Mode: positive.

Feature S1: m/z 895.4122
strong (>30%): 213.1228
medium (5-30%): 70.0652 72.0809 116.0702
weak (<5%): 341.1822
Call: Small ions: 116.0702 C5H10NO2+, 72.0809 C4H10N+, 70.0652 C4H8N+. Formula: undetermined. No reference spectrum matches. tR 0.5 min.

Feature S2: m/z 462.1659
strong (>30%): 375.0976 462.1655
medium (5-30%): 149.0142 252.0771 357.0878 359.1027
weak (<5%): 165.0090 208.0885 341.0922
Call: Formula candidates: C20H29N3NaO6S+ (92% of fragment height). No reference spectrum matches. tR 0.6 min.

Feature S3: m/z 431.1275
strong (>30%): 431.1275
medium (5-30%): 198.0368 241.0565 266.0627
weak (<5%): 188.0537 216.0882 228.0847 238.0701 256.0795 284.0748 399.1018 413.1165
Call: Precursor loses H2O to 413.1165. Formula: undetermined. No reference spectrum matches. tR 0.8 min.

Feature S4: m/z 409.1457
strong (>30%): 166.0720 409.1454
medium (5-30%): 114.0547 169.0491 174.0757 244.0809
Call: Formula candidates: C16H21N6O7+ (100% of fragment height). The first would be C16H20N6O7 as [M+H]+. Assuming C16H21N6O7+: assigned ions: 244.0809 C10H14NO6+, 174.0757 C7H12NO4+, 169.0491 C8H9O4+, 166.0720 C6H8N5O+, 114.0547 C5H8NO2+. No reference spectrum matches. tR 0.8 min.

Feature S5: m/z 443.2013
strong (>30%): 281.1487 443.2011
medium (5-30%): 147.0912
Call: Ion formula probably C20H31N2O9+. Estimated probability 0.68. tR 1.1 min.
Annotated peaks: 443.2011 = C20H31N2O9+ precursor; 281.1487 = C14H21N2O4+; 147.0912 = C9H11N2+

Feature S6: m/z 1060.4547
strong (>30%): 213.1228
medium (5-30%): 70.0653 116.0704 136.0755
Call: Small ions: 136.0755 C8H10NO+, 116.0704 C5H10NO2+, 70.0653 C4H8N+. Formula: undetermined. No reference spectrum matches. tR 1.6 min.

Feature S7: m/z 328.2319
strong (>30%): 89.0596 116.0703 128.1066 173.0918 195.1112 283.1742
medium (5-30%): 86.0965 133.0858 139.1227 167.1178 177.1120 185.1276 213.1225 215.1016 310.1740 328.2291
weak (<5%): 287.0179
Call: Ion formula probably C14H34NO7+. Class: Organooxygen compounds. This scan alone may not settle the call. Estimated probability 0.88. tR 1.7 min.
Annotated peaks: 328.2291 = C14H34NO7+ precursor; 283.1742 = C12H27O7+ (loss of C2H7N); 177.1120 = C8H17O4+; 133.0858 = C6H13O3+; 89.0596 = C4H9O2+

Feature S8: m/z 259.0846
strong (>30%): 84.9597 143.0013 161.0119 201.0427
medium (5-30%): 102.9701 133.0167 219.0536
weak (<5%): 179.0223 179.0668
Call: Reads as calcium adduct ion (CaC10H19O5+). Estimated probability 0.88. tR 1.7 min.

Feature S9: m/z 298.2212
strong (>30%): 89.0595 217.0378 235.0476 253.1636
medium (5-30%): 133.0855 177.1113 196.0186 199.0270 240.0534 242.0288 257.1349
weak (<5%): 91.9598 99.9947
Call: Precursor loses C2H7N to 253.1636. Small ions: 89.0595 C4H9O2+. Formula: undetermined. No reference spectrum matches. tR 1.8 min.

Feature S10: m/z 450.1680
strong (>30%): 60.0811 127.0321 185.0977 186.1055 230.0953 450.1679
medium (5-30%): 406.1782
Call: Precursor loses CO2 to 406.1782. Formula candidates: C21H28N3O6S+ (94% of fragment height). The first would be C21H27N3O6S as [M+H]+. Assuming C21H28N3O6S+: fragments: 406.1782 C20H28N3O4S+, 186.1055 C8H16N3S+, 127.0321 C5H7N2S+, 60.0811 C3H10N+. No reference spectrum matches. tR 1.8 min.

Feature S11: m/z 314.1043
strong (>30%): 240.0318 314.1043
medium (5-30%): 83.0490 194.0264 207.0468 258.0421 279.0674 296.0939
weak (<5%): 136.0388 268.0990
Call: Precursor loses H2O to 296.0939. Formula candidates: C14H20NO5S+ (100% of fragment height). The first would be C14H19NO5S as [M+H]+. Assuming C14H20NO5S+: main product ions: 296.0939 C14H18NO4S+, 279.0674 C14H15O4S+, 268.0990 C13H18NO3S+, 258.0421 C10H12NO5S+, 240.0318 C10H10NO4S+, 207.0468 C11H11O2S+, 194.0264 C9H8NO2S+, 136.0388 C7H6NO2+, 83.0490 C5H7O+. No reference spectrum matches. tR 1.9 min.

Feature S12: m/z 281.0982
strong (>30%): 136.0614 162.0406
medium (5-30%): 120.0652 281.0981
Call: Tentatively 3-hydroxy-2-(7H-purin-6-ylcarbamoylamino)butanoic acid, CC(O)C(NC(=O)Nc1ncnc2nc[nH]c12)C(=O)O (C10H12N6O4, [M+H]+). Estimated probability 0.66. tR 1.9 min.
Annotated peaks: 281.0981 = C10H13N6O4+ precursor; 162.0406 = C6H4N5O+; 136.0614 = C5H6N5+; 120.0652 = C4H10NO3+
Possible structures for C10H12N6O4 [M+H]+ (probability): 3-hydroxy-2-(7H-purin-6-ylcarbamoylamino)butanoic acid, CC(O)C(NC(=O)Nc1ncnc2nc[nH]c12)C(=O)O (0.66); other (0.34)

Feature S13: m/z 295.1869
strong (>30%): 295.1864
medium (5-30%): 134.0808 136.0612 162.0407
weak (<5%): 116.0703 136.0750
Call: Small ions: 136.0612 C5H6N5+, 134.0808 C5H12NO3+, 116.0703 C5H10NO2+. Formula: undetermined. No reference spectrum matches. tR 1.9 min.

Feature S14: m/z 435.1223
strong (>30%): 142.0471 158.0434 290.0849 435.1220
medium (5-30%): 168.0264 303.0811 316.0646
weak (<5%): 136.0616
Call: Likely N6-Threonylcarbamoyladenosine, CC(O)C(NC(=O)Nc1ncnc2c1ncn2C1OC(CO)C(O)C1O)C(=O)O (C15H20N6O8, [M+Na]+). Class: Purine nucleosides. Estimated probability 0.75. tR 1.9 min.
Annotated peaks: 435.1220 = C15H20N6NaO8+ precursor; 316.0646 = C11H11N5NaO5+; 168.0264 = C5H7NNaO4+; 158.0434 = C5H5N5Na+; 142.0471 = C4H9NNaO3+; 136.0616 = C5H6N5+ protonated adenine
Possible structures for C15H20N6O8 [M+Na]+ (probability): N6-Threonylcarbamoyladenosine, CC(O)C(NC(=O)Nc1ncnc2c1ncn2C1OC(CO)C(O)C1O)C(=O)O (0.75); other (0.25)

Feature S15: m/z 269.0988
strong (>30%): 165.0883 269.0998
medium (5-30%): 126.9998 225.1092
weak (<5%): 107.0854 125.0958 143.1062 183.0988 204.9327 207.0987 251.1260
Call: Ion C11H18NaO6+, likely [M+Na]+ of C11H18O6; structure open. Estimated probability 0.84. tR 2.0 min.
Annotated peaks: 269.0998 = C11H18NaO6+ precursor; 225.1092 = C10H18NaO4+ (loss of CO2); 207.0987 = C10H16NaO3+ (loss of CH2O3); 183.0988 = C8H16NaO3+ (loss of C3H2O3); 165.0883 = C8H14NaO2+; 143.1062 = C8H15O2+; 126.9998 = C3H4NaO4+; 125.0958 = C8H13O+; 107.0854 = C8H11+

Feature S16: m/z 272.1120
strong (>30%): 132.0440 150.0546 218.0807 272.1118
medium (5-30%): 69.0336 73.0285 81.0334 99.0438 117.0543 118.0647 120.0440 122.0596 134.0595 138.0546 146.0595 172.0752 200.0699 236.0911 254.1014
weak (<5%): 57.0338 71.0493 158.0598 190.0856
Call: Likely O=C(O)c1ccccc1NCC(O)C(O)C(O)CO (C12H17NO6, [M+H]+). Class: Benzene and substituted derivatives. Estimated probability 0.70. tR 2.1 min.
Annotated peaks: 272.1118 = C12H18NO6+ precursor; 254.1014 = C12H16NO5+ (loss of H2O); 236.0911 = C12H14NO4+ (loss of 2 H2O); 218.0807 = C12H12NO3+ (loss of 3 H2O); 200.0699 = C12H10NO2+ (loss of H8O4); 190.0856 = C11H12NO2+ (loss of CH6O4); 172.0752 = C11H10NO+; 158.0598 = C10H8NO+; 150.0546 = C8H8NO2+; 146.0595 = C9H8NO+; 138.0546 = C7H8NO2+; 134.0595 = C8H8NO+; 132.0440 = C8H6NO+; 122.0596 = C7H8NO+; 120.0440 = C7H6NO+; 118.0647 = C8H8N+; 117.0543 = C5H9O3+; 99.0438 = C5H7O2+; 81.0334 = C5H5O+; 73.0285 = C3H5O2+; 71.0493 = C4H7O+; 69.0336 = C4H5O+; 57.0338 = C3H5O+
Possible structures for C12H17NO6 [M+H]+ (probability): O=C(O)c1ccccc1NCC(O)C(O)C(O)CO (0.70); other (0.30)

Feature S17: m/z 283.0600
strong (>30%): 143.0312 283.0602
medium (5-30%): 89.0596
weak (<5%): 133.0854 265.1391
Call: Small ions: 133.0854 C6H13O3+, 89.0596 C4H9O2+. Formula: undetermined. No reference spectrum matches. tR 2.1 min.

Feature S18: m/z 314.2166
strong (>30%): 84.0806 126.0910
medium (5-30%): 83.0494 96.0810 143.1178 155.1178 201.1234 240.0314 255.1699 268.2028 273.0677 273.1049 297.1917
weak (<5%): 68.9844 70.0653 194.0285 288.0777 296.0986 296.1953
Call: Ion formula probably C13H32NO7+. This ion alone may not settle the call. Estimated probability 0.87. tR 2.1 min.
Annotated peaks: 83.0494 = C5H7O+

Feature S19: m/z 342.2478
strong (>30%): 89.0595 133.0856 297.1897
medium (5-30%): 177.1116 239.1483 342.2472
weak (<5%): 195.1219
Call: Ion C15H36NO7+, likely [M+NH4]+ of C15H32O7; structure open. This scan alone may not settle the call. Estimated probability 0.75. tR 2.2 min.
Annotated peaks: 342.2472 = C15H36NO7+ precursor; 297.1897 = C13H29O7+ (loss of C2H7N); 239.1483 = C10H23O6+; 195.1219 = C8H19O5+; 177.1116 = C8H17O4+; 133.0856 = C6H13O3+; 89.0595 = C4H9O2+

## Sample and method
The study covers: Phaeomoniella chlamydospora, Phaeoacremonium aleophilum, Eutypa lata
Acquired on: Q Exactive
Study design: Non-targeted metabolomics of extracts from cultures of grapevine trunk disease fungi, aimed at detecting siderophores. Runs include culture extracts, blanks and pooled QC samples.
Material: fungal culture extract
Dataset: Fungal Siderophores
